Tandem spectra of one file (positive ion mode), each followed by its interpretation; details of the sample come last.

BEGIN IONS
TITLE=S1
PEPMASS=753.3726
86.0944 5 C5H12N+
173.0880 6
183.1468 4
212.1007 35 C9H14N3O3+
226.1160 12 C10H16N3O3+
229.1531 39 C11H21N2O3+
244.1287 8
270.1384 4 C7H20N5O6+
286.1745 5
316.1523 6
327.1617 4
341.1786 5
355.1608 12
379.2019 5
413.2066 6
431.2306 5
440.2486 100
441.2500 18
454.2278 4
472.2377 34
473.2364 16
474.2425 4
499.2443 5
507.2454 12
508.2618 6
517.2294 6
518.2458 5
527.2458 15
620.2809 4
636.3022 31
637.3017 8
735.3102 5
736.3474 5 C33H50N7O12+
738.3770 5
751.4610 4
753.3699 22 precursor
END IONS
Best ion formula, uncertain: C33H53N8O12+. The call may need more than this one scan. Confidence 0.60. Eluted at 212 s.

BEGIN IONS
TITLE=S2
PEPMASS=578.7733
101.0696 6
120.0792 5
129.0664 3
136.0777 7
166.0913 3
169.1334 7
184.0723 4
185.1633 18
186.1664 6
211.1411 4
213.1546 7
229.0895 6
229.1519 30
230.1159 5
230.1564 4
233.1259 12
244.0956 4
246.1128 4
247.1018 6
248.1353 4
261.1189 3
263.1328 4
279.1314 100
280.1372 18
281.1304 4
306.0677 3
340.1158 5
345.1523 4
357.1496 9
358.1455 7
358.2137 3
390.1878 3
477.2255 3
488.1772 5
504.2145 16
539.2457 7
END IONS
Low-mass fragments fit 169.1334 C9H17N2O+, 101.0696 C4H9N2O+. Eluted at 246 s.

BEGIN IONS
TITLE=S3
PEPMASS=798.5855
125.0913 3
130.0708 4
169.1040 3
196.0759 3
197.0714 3
203.0632 3
236.1608 3
247.1700 3
249.1621 3
267.1247 4
271.1331 3
307.1863 3
309.2645 8
325.1088 3
337.2489 6 C24H33O+
355.2587 12 C24H35O2+
357.2805 3
358.2565 4
373.2735 70
373.3442 3
374.2789 10
375.2737 3
391.2816 100 C24H39O4+
392.1727 4
392.2891 29 C27H38NO+
393.2857 5
408.3138 8
409.1841 4 C21H29O8+
409.2168 5 C22H33O7+
413.2709 15
413.4430 3
466.2557 3
501.2857 3
577.1865 3
606.3923 3
END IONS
Likely 12-Ketolithocholic acid, CC(CCC(=O)O)C1CCC2C3CCC4CC(O)CCC4(C)C3CC(=O)C12C or a close isomer (C24H38O4, [2M+NH4]+). This ion alone may not settle the call. Confidence 0.74. Eluted at 357 s.

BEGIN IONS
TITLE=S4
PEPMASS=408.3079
133.0982 8
135.1190 10
145.0996 45 C11H13+
147.1133 29
149.0955 8 C10H13O+
149.1308 31 C11H17+
159.1154 18 C12H15+
161.1263 11
171.1146 15 C13H15+
173.1246 11
199.1441 27
201.1627 11 C15H21+
203.1469 8
211.1464 14 C16H19+
213.1553 22
215.1757 28 C16H23+
221.1521 8 C14H21O2+
231.1631 9
241.1506 8
241.1969 9
245.1465 10
246.1576 9
247.1683 10 C16H23O2+
253.1862 10
254.2065 11
259.1677 10
261.1833 10 C17H25O2+
265.1908 8
309.2532 100 C23H33+
310.2590 17
311.2612 10
337.2474 29 C24H33O+
338.2548 10
355.2587 67 C24H35O2+
356.2581 14 C23H34NO2+
373.2739 11 C24H37O3+
END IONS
[M+NH4]+ of C24H38O4; best candidate, uncertain: 12-Ketolithocholic acid, CC(CCC(=O)O)C1CCC2C3CCC4CC(O)CCC4(C)C3CC(=O)C12C. Class: Steroids and steroid derivatives. Confidence 0.55. Eluted at 357 s.
Structure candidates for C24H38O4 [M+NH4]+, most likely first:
12-Ketolithocholic acid, CC(CCC(=O)O)C1CCC2C3CCC4CC(O)CCC4(C)C3CC(=O)C12C: 0.55
7beta-Hydroxy-12-oxo-5beta-cholan-24-oic Acid, CC(CCC(=O)O)C1CCC2C3C(O)CC4CCCCC4(C)C3CC(=O)C12C: 0.06
7alpha-hydroxy-3-oxo-5beta-cholan-24-oate, CC(CCC(=O)O)C1CCC2C3C(O)CC4CC(=O)CCC4(C)C3CCC12C: 0.06
other: 0.33

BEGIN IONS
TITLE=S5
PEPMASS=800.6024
115.0770 3
125.0584 4 C7H9O2+
193.1205 3
205.1223 3
206.1372 5 C9H20NO4+
235.0877 3
283.1107 4 C21H15O+
311.1386 5 C23H19O+
337.2491 20 C24H33O+
339.2629 5 C24H35O+
355.2589 56 C24H35O2+
356.2221 4
356.2607 22
357.2782 14 C24H37O2+
358.2803 6
365.1495 4
373.2718 64 C24H37O3+
374.2728 18
375.2828 5 C24H39O3+
381.1799 3
403.1904 5
408.3080 100 C24H42NO4+
409.2168 4 C22H33O7+
409.3133 21
410.3186 14
411.1684 5
413.1652 4
413.2628 85 C26H37O4+
414.2695 6
415.1813 3
499.2038 3
514.2233 3
END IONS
Best ion formula, uncertain: C48H82NO8+. Confidence 0.62. Eluted at 381 s.

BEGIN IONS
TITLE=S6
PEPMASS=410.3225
91.0544 11 C7H7+
95.0838 33 C7H11+
101.0582 10 C5H9O2+
107.0823 17
109.0991 15 C8H13+
119.0845 28 C9H11+
131.0830 16 C10H11+
133.1016 15
135.1135 21
147.1138 29
149.0965 10
167.1090 12
187.1466 15 C14H19+
189.1220 12
189.1637 22 C14H21+
197.1237 15
201.1589 23
205.1567 10 C14H21O+
211.1439 17
213.1636 13 C16H21+
215.1789 50 C16H23+
221.1505 18 C14H21O2+
227.1749 15
229.1918 16
235.1680 14 C15H23O2+
243.1700 23
261.1766 19
319.2444 19
321.2551 15 C24H33+
337.2498 16
338.2571 14
339.2606 11
355.2574 25
356.2708 14
357.2751 100 C24H37O2+
358.2786 19
END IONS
C24H44NO4+; most likely C24H40O4 as [M+NH4]+. No structure assigned. Confidence 0.80. Eluted at 382 s.
Structure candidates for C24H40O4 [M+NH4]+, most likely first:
Isodeoxycholic acid, CC(CCC(=O)O)C1CCC2C3C(O)CC4CCCCC4(C)C3CC(O)C12C: 0.11
Hyodeoxycholic acid, CC(CCC(=O)O)C1CCC2C3CC(O)C4CC(O)CCC4(C)C3CCC12C: 0.05
other: 0.84

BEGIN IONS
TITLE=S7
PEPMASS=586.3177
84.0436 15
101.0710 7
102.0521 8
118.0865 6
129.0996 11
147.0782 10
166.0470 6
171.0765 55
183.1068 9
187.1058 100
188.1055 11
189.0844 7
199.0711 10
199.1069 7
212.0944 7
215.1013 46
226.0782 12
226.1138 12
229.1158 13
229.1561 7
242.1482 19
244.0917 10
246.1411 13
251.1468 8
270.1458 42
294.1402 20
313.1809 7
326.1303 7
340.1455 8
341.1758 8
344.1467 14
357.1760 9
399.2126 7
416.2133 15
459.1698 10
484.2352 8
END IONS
Low-mass fragments fit 118.0865 C5H12NO2+, 101.0710 C4H9N2O+, 84.0436 C4H6NO+. Eluted at 185 s.

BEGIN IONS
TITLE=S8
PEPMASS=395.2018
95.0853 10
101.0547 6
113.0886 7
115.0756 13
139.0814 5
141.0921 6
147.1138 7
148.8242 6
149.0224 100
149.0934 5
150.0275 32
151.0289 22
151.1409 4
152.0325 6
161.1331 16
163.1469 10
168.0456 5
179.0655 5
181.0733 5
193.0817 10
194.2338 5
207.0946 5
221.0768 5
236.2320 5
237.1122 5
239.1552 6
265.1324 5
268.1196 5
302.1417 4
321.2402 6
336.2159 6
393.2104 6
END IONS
Low-mass fragments fit 163.1469 C12H19+, 115.0756 C6H11O2+, 95.0853 C7H11+. Eluted at 583 s.

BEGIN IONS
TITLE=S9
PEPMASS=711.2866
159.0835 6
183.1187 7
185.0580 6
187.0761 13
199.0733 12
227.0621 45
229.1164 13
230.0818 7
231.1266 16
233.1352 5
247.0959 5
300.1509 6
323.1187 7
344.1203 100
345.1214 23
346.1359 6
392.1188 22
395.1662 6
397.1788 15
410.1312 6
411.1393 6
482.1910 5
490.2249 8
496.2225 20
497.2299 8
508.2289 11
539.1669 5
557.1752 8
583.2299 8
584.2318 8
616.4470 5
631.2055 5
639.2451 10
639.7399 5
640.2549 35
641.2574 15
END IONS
Not annotated. Eluted at 270 s.

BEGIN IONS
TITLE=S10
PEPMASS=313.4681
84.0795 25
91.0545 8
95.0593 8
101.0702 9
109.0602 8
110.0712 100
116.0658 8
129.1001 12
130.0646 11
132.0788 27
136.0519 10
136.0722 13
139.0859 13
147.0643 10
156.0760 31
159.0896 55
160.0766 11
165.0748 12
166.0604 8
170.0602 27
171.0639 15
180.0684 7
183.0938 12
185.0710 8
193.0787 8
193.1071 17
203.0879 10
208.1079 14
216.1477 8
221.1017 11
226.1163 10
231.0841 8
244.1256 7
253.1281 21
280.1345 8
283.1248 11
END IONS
Low-mass fragments fit 101.0702 C4H9N2O+, 84.0795 C5H10N+. Eluted at 162 s.

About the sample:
Sample origin: Mus musculus
Mass spectrometer: maXis
Preparation in this study: Fecal cultures exposed to bile acid conjugates, extracted, and analysed by LC-MS/MS on a Bruker maXis qTOF.
Run details: material: fecal culture; dose: 25 uM; treatment: Tyr-conjugated bile acid; method: LC-MS maXis
Title: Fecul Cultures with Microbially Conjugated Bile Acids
